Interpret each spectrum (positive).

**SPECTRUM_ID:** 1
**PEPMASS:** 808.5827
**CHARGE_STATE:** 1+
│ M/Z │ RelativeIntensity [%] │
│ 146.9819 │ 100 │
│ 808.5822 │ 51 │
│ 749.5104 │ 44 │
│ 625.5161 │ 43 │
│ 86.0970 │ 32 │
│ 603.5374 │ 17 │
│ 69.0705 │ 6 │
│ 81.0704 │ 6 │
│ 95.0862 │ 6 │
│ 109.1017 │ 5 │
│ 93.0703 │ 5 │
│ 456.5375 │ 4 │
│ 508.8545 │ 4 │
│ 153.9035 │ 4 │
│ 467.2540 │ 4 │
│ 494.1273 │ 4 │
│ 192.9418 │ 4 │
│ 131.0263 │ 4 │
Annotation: Likely formula C44H84NO8P ([M+Na]+, ion C44H84NNaO8P+). Confidence 0.71. It comes off at 855 s.
Fragment ions: 69.0705 = C5H9+ | 81.0704 = C6H9+ | 86.0970 = C5H12N+ | 93.0703 = C7H9+ | 95.0862 = C7H11+ | 109.1017 = C8H13+ | 146.9819 = C2H5NaO4P+ | 467.2540 = C23H41NaO6P+ | 749.5104 = C41H75NaO8P+ (C3H9N lost) | 808.5822 = precursor

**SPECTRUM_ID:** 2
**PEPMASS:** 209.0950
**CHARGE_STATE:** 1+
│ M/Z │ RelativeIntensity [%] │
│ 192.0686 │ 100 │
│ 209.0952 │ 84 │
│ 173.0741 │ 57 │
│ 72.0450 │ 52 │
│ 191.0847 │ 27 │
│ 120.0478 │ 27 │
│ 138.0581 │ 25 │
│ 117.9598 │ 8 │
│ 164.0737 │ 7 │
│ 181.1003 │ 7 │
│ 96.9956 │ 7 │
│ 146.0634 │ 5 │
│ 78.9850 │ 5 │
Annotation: Tentative composition C7H17N2O3S+. This spectrum alone may not be enough to confirm it. Confidence 0.84. It comes off at 857 s.
Fragment ions: 72.0450 = C3H6NO+ | 78.9850 = CH3O2S+ | 96.9956 = CH5O3S+ | 120.0478 = C4H10NOS+ (C3H7NO2 lost) | 138.0581 = C4H12NO2S+ (C3H5NO lost) | 146.0634 = C6H12NOS+ (CH5NO2 lost) | 164.0737 = C6H14NO2S+ (CH3NO lost) | 173.0741 = C7H13N2OS+ (2 H2O lost) | 181.1003 = C6H17N2O2S+ (CO lost) | 191.0847 = C7H15N2O2S+ (H2O lost) | 192.0686 = C7H14NO3S+ (NH3 lost) | 209.0952 = precursor

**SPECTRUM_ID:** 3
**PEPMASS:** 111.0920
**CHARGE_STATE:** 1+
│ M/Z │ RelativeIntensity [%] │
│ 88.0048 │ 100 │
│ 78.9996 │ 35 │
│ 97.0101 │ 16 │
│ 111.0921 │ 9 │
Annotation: Tentative composition C6H11N2+. This spectrum alone may not be enough to confirm it. Some main peaks are unassigned, so the spectrum may be mixed. It comes off at 857 s.

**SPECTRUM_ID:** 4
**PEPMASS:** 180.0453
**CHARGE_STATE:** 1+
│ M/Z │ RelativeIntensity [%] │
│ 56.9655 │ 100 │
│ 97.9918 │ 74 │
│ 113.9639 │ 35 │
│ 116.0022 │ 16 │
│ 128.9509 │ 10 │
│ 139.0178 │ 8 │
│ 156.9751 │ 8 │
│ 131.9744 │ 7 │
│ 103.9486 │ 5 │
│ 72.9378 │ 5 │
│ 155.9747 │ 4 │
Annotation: Likely calcium adduct ion: CaC6H10N3O+. Confidence 0.94. It comes off at 857 s.

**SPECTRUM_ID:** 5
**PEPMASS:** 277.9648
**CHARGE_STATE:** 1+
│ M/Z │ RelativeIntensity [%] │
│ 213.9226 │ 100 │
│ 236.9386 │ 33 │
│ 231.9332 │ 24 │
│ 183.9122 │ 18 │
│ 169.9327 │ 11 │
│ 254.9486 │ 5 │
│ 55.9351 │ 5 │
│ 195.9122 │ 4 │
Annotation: Reads as inorganic or metal-containing ion. Confidence 0.80. It comes off at 859 s.

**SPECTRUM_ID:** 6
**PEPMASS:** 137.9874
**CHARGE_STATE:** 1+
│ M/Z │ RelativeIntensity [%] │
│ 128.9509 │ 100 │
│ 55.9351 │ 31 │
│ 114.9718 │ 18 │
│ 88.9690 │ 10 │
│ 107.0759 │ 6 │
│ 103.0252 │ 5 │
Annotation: Reads as inorganic or metal-containing ion. Confidence 0.80. It comes off at 860 s.

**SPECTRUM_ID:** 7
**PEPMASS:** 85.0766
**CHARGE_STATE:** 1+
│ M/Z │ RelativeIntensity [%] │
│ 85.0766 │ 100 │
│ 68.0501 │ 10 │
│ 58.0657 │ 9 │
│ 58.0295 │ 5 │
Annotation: Likely formula C4H8N2 ([M+H]+, ion C4H9N2+). Confidence 0.81. It comes off at 860 s.
Fragment ions: 58.0657 = C3H8N+ (HCN lost) | 68.0501 = C4H6N+ (NH3 lost) | 85.0766 = precursor

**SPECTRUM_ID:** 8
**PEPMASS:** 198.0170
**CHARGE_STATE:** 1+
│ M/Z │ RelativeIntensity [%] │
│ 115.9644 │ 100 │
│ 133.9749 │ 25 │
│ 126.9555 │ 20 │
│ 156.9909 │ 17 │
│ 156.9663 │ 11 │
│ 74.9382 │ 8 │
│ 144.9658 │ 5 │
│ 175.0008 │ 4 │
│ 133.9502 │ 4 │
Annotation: Reads as inorganic or metal-containing ion. Confidence 0.80. It comes off at 860 s.

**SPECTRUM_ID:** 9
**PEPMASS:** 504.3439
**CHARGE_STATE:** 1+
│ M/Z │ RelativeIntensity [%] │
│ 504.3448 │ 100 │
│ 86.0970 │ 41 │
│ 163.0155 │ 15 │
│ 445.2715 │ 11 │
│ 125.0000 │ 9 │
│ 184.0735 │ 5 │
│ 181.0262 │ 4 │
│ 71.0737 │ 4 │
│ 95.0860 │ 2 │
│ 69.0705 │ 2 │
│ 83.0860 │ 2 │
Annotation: Tentative composition C26H51NO6P+. Class: Glycerophospholipids. Confidence 0.84. It comes off at 860 s.
Fragment ions: 69.0705 = C5H9+ | 83.0860 = C6H11+ | 86.0970 = C5H12N+ | 95.0860 = C7H11+ | 125.0000 = C2H6O4P+ | 163.0155 = C5H8O4P+ | 181.0262 = C5H10O5P+ | 184.0735 = C5H15NO4P+ | 445.2715 = C23H42O6P+ (C3H9N lost) | 504.3448 = precursor

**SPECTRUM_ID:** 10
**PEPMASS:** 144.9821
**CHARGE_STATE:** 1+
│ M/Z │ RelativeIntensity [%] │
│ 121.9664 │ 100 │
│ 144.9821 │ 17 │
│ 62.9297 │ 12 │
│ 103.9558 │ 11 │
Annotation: Reads as inorganic or metal-containing ion. Confidence 0.80. It comes off at 861 s.

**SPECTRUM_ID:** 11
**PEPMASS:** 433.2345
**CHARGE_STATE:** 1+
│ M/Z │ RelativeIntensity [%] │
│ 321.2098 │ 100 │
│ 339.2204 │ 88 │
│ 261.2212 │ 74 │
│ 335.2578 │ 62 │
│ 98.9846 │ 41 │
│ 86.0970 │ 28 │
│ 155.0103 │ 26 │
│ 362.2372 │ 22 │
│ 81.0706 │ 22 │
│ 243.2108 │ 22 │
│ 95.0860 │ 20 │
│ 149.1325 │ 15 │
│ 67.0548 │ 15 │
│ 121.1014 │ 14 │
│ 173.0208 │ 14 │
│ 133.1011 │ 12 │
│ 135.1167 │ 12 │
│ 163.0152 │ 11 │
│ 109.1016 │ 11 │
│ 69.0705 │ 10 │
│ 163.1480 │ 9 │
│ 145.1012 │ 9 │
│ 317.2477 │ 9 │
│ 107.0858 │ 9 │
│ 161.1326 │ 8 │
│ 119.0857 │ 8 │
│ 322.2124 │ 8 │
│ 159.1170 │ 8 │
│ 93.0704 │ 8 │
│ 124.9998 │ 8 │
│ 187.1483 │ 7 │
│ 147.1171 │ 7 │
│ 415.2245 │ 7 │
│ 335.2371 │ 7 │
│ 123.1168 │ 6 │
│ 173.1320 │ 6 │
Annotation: Neutral losses: H3PO4 to 335.2578. By mass alone: 163.1480 C12H19+, 161.1326 C12H17+, 159.1170 C12H15+, 149.1325 C11H17+, 147.1171 C11H15+, 145.1012 C11H13+, 135.1167 C10H15+, 133.1011 C10H13+, 123.1168 C9H15+, 121.1014 C9H13+, 119.0857 C9H11+, 109.1016 C8H13+, 107.0858 C8H11+, 95.0860 C7H11+, 93.0704 C7H9+, 86.0970 C5H12N+, 81.0706 C6H9+, 69.0705 C5H9+, 67.0548 C5H7+. No formula scored well. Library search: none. It comes off at 863 s.

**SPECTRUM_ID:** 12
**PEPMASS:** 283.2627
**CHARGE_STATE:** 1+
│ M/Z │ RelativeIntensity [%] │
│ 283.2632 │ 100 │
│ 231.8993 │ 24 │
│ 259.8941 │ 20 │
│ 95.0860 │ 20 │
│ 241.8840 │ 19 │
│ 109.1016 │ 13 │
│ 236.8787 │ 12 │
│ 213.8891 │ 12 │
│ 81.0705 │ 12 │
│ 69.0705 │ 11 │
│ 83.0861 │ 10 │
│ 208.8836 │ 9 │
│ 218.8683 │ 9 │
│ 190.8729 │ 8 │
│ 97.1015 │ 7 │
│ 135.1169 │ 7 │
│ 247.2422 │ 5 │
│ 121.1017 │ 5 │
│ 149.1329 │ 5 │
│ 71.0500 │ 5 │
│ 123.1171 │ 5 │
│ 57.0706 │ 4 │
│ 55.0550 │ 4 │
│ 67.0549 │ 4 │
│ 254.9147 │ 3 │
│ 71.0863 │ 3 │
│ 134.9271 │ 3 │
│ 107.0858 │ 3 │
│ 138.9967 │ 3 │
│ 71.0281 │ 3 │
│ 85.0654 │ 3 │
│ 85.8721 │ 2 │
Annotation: Tentative composition C18H35O2+. It comes off at 863 s.

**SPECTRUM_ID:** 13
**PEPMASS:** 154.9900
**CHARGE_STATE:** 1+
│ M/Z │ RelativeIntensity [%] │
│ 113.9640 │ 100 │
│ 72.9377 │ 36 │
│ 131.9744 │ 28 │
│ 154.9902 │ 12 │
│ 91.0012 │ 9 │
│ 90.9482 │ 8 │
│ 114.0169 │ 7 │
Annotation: Reads as inorganic or metal-containing ion. Confidence 0.80. It comes off at 865 s.

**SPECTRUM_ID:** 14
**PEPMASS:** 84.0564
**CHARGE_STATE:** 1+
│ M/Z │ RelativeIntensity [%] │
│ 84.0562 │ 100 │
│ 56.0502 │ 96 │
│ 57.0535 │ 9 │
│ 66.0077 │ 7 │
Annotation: Likely formula C3H5N3 ([M+H]+, ion C3H6N3+). It comes off at 865 s.

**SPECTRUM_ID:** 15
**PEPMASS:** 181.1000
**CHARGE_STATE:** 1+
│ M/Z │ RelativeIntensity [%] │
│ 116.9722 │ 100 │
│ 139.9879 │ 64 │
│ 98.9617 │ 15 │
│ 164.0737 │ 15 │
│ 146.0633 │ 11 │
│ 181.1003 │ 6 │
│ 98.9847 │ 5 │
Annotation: Tentative composition C6H17N2O2S+. This spectrum alone may not be enough to confirm it. Some main peaks are unassigned, so the spectrum may be mixed. It comes off at 866 s.

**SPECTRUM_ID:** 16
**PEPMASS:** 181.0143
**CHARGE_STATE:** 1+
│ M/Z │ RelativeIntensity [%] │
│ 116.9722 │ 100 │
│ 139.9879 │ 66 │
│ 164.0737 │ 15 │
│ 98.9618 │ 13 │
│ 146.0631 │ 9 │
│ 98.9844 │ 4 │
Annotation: Reads as inorganic or metal-containing ion. Confidence 0.80. It comes off at 867 s.

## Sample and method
Acquired on: Q Exactive
Run type: blank
Method: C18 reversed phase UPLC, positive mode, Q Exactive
Project: Massive Cotton pos gutcontent faeces
Accession: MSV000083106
